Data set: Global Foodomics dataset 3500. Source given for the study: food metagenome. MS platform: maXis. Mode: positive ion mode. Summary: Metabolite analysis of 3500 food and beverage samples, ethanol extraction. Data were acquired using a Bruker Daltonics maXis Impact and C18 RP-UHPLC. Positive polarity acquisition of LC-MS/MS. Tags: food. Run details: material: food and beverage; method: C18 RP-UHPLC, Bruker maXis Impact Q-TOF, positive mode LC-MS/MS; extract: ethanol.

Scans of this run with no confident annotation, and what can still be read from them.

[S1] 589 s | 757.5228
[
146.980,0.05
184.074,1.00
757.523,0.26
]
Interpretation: Ion formula probably C41H75NO9P+. The selected precursor is its M+1 isotope peak.

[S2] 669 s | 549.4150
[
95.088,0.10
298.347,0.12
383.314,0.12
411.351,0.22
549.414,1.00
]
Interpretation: Ion formula C31H58NaO6+; adduct and structure open. A better scan would help confirm this.

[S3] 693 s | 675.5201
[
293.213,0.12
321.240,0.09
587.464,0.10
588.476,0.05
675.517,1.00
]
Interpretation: Ion formula probably C39H72NaO7+. A better scan would help confirm this.
Peak formulas, by exact mass: 588.476 C37H64O5+•; 675.517 precursor

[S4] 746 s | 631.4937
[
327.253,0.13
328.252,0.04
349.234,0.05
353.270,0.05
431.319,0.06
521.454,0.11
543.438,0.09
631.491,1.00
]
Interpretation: Ion formula probably C37H68NaO6+.
Peak formulas, by exact mass: 327.253 C19H35O4+; 349.234 C19H34NaO4+; 631.491 precursor

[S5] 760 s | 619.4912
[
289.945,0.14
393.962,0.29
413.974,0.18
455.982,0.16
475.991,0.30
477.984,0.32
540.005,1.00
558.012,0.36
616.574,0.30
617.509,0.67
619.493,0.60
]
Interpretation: Ion formula C36H68NaO6+; adduct and structure open. A better scan would help confirm this. Much of the strong signal is not assigned to this ion.

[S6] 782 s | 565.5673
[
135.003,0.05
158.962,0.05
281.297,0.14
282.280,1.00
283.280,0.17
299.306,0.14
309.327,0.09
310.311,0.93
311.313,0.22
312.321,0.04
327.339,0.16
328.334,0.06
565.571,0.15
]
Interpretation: Ion formula C36H73N2O2+; adduct and structure open. A better scan would help confirm this.

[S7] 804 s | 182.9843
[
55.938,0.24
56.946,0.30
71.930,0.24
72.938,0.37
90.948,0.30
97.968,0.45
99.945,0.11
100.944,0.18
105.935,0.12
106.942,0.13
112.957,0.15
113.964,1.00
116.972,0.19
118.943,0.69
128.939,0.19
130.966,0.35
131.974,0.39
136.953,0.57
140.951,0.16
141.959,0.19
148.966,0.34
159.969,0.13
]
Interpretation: Likely inorganic or metal-containing ion.
